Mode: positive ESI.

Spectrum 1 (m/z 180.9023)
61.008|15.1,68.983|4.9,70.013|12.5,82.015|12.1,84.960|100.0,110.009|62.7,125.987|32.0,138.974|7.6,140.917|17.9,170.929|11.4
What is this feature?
Likely inorganic or metal-containing ion.
